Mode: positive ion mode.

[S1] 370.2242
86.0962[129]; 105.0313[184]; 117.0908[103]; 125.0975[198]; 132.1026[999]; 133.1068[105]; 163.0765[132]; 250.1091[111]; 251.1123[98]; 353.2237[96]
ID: Tentative composition C19H32NO6+. Confidence 0.54. Elutes at 4.2 min.
Fragment ions: 86.0962 C5H12N+; 117.0908 C6H13O2+; 132.1026 C6H14NO2+

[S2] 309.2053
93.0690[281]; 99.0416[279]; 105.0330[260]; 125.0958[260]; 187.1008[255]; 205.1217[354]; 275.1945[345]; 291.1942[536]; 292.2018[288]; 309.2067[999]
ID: Tentative composition C18H29O4+. A better scan would help confirm this. Elutes at 4.2 min.

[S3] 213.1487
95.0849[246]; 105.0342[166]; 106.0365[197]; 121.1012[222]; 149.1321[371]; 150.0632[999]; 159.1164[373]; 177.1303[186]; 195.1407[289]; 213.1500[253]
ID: The ion is C12H21O3+. Elutes at 4.2 min.

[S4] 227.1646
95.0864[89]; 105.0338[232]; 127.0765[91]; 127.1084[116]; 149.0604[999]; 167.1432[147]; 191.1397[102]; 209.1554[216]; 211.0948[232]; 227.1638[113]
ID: The ion is C13H23O3+. A better scan would help confirm this. Some main peaks are unassigned, so the spectrum may be mixed. Elutes at 4.3 min.

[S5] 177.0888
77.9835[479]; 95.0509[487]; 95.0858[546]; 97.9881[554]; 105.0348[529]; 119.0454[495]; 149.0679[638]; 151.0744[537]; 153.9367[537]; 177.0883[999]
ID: The ion is C9H14NaO2+. This ion alone may not settle the call. Elutes at 4.3 min.

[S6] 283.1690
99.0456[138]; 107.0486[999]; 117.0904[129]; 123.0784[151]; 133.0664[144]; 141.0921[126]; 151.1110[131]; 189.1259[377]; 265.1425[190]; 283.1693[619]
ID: Tentative composition C19H23O2+. Elutes at 4.4 min.

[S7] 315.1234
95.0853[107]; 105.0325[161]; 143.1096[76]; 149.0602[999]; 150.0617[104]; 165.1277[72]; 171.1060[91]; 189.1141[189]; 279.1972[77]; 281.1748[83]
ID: Ion C18H19O5+, likely [M+H]+ of C18H18O5; structure open. Confidence 0.81. Elutes at 4.4 min.
Chance of each structure for C18H18O5 [M+H]+: Diethylene glycol dibenzoate, O=C(OCCOCCOC(=O)c1ccccc1)c1ccccc1: 19%; none of these: 81%
Fragment ions: 95.0853 C7H11+; 105.0325 C7H5O+; 149.0602 C9H9O2+ loss of C9H10O3

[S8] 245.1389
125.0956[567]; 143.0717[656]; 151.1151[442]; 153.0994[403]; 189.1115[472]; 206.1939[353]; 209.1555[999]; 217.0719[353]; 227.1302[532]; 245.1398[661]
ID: Tentative composition C12H21O5+. This ion alone may not settle the call. Some main peaks are unassigned, so the spectrum may be mixed. Elutes at 4.5 min.

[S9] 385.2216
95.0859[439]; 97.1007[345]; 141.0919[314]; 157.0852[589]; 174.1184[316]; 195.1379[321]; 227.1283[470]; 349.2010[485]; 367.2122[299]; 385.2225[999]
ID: Tentative composition C20H33O7+. A better scan would help confirm this. Elutes at 4.5 min.

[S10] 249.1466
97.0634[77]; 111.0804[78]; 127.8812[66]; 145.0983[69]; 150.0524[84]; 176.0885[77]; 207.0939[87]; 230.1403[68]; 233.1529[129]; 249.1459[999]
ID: Tentative composition C13H22NaO3+. Elutes at 4.5 min.

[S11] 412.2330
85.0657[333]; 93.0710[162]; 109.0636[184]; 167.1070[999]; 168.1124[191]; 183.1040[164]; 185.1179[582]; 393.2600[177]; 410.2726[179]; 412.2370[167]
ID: Tentative composition C21H34NO7+. Confidence 0.57. Elutes at 4.5 min.
Fragment ions: 85.0657 C5H9O+; 167.1070 C10H15O2+; 183.1040 C13H13N+•; 185.1179 C10H17O3+; 412.2370 C21H34NO7+ precursor

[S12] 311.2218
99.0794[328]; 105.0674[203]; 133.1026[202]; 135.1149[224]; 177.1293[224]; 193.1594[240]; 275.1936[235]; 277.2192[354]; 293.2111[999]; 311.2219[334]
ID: Tentative composition C18H31O4+. A better scan would help confirm this. Elutes at 4.5 min.

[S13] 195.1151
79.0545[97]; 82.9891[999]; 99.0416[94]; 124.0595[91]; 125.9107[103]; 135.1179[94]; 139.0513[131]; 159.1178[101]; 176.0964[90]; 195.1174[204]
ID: Tentative composition C8H20O3P+. Likely class: Organic phosphonic acids and derivatives. Confidence 0.55. Elutes at 4.5 min.
Fragment ions: 79.0545 C6H7+ loss of C2H13O3P; 82.9891 H4O3P+ loss of C8H16; 139.0513 C4H12O3P+ loss of C4H8

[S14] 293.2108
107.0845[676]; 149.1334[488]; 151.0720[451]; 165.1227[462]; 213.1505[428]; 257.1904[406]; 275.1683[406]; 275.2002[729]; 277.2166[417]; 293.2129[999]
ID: Tentative composition C18H29O3+. Elutes at 4.5 min.

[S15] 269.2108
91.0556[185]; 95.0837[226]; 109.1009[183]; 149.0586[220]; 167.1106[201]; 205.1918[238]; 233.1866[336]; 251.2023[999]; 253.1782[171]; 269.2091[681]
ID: The ion is C16H29O3+. A better scan would help confirm this. Some main peaks are unassigned, so the spectrum may be mixed. Elutes at 4.7 min.

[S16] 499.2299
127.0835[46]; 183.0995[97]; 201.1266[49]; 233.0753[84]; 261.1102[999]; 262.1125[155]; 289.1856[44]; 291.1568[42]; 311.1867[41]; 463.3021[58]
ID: Tentative composition C26H36NaO8+. A better scan would help confirm this. Confidence 0.74. Elutes at 4.7 min.
Fragment ions: 183.0995 C8H16NaO3+; 201.1266 C14H17O+; 261.1102 C13H18NaO4+; 291.1568 C15H24NaO4+; 311.1867 C17H27O5+ loss of C9H9NaO3

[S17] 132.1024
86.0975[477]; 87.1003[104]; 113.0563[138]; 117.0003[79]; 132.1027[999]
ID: The ion is C6H14NO2+. A better scan would help confirm this. Elutes at 4.7 min.

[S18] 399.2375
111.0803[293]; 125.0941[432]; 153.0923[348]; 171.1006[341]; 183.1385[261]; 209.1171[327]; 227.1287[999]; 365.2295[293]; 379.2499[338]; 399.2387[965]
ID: Tentative composition C21H35O7+. A better scan would help confirm this. Some main peaks are unassigned, so the spectrum may be mixed. Elutes at 4.8 min.

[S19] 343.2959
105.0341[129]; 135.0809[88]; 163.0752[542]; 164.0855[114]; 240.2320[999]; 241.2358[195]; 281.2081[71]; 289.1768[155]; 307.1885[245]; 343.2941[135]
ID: Tentative composition C19H39N2O3+. Likely class: Carboxylic acids and derivatives. Confidence 0.90. Elutes at 4.8 min.
Fragment ions: 105.0341 C7H5O+; 135.0809 C9H11O+; 163.0752 C10H11O2+ loss of C9H28N2O; 240.2320 C15H30NO+ loss of C4H9NO2; 343.2941 C19H39N2O3+ precursor

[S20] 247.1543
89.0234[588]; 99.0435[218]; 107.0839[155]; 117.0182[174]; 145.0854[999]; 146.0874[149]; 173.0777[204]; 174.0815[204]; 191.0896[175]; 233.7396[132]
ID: Ion C12H23O5+, likely [M+H]+ of C12H22O5; structure open. Confidence 0.78. Elutes at 4.8 min.
Chance of each structure for C12H22O5 [M+H]+: dibutyl (s)-malate, CCCCOC(=O)CC(O)C(=O)OCCCC: 18%; butyl 2-(2-butoxy-2-oxoethoxy)acetate, CCCCOC(=O)COCC(=O)OCCCC: 14%; dibutan-2-yl 2-hydroxybutanedioate, CCC(C)OC(=O)CC(O)C(=O)OC(C)CC: 4%; none of these: 64%
Fragment ions: 89.0234 C3H5O3+ loss of C9H18O2; 99.0435 C5H7O2+ loss of C7H16O3; 117.0182 C4H5O4+ loss of C8H18O; 145.0854 C7H13O3+ loss of C5H10O2

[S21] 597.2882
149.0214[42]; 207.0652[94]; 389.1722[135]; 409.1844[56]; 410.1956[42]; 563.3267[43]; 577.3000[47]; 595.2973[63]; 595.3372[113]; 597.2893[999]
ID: The ion is C28H46NaO12+. This ion alone may not settle the call. Elutes at 5.0 min.

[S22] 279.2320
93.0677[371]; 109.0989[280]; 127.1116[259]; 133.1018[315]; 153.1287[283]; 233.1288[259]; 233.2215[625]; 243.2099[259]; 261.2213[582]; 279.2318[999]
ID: The ion is C18H31O2+. Some main peaks are unassigned, so the spectrum may be mixed. Elutes at 5.0 min.

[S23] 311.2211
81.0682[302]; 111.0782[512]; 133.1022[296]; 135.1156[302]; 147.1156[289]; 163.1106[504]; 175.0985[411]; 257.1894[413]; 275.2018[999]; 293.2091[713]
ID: Tentative composition C18H31O4+. A better scan would help confirm this. Elutes at 5.0 min.

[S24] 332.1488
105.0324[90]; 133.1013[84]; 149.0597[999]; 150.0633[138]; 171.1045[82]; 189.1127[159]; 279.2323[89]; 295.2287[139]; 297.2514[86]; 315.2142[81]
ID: The ion is C18H22NO5+. A better scan would help confirm this. Confidence 0.94. Elutes at 5.1 min.
Fragment ions: 133.1013 C10H13+ loss of C8H9NO5; 149.0597 C9H9O2+ loss of C9H13NO3; 189.1127 C9H17O4+ loss of C9H5NO

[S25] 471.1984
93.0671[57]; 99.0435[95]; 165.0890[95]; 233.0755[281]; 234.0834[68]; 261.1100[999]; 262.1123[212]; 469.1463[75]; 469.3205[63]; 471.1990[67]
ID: Tentative composition C24H32NaO8+. A better scan would help confirm this. Confidence 0.79. Elutes at 5.1 min.
Fragment ions: 99.0435 C5H7O2+; 165.0890 C8H14NaO2+; 261.1100 C13H18NaO4+; 471.1990 C24H32NaO8+ precursor

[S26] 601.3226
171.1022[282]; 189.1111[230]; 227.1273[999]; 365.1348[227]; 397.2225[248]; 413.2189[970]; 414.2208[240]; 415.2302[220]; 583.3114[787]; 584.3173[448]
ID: Mass differences fit H2O to 583.3114. Low-mass fragments fit 171.1022 C9H15O3+. Formula candidates: C28H50NaO12+ (86% of fragment height). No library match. Elutes at 5.2 min.

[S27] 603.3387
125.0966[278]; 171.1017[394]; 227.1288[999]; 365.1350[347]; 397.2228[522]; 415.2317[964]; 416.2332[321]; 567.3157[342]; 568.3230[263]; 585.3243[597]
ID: Tentative composition C30H51O12+. Elutes at 5.4 min.
Fragment ions: 125.0966 C8H13O+; 171.1017 C9H15O3+; 227.1288 C12H19O4+; 397.2228 C21H33O7+; 415.2317 C21H35O8+ loss of C9H16O4; 567.3157 C30H47O10+ loss of 2 H2O; 568.3230 C30H48O10+•; 585.3243 C30H49O11+ loss of H2O

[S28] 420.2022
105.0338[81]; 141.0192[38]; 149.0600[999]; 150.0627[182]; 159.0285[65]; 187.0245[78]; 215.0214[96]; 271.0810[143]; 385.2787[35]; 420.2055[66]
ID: Tentative composition C22H30NO7+. Confidence 0.54. Elutes at 5.5 min.
Fragment ions: 105.0338 C7H5O+; 149.0600 C9H9O2+; 159.0285 C6H7O5+; 187.0245 C7H7O6+; 271.0810 C12H15O7+ loss of C10H15N; 420.2055 C22H30NO7+ precursor

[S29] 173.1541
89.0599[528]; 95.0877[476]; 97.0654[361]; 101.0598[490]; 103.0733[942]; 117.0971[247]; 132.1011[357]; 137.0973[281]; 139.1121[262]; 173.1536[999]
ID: Ion C10H21O2+, likely [M+H]+ of C10H20O2; structure open. Elutes at 5.6 min.

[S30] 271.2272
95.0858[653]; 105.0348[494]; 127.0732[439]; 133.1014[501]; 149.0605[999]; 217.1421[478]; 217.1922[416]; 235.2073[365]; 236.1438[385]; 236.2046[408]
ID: The ion is C16H31O3+. A better scan would help confirm this. Some main peaks are unassigned, so the spectrum may be mixed. Elutes at 5.6 min.

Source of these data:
Organism or sample type: Homo sapiens
Mass spectrometer: maXis
Preparation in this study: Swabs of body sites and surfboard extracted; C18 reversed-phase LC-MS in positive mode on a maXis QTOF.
Study design: Skin and surface swab metabolomics of surfers sampled, covering body sites and the surfboard. The design compares body site and surfboard across volunteers.
Material: surfboard surface swab
Method: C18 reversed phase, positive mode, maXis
Study: Surferbiome Ireland
Tags: surfer, american gut
MassIVE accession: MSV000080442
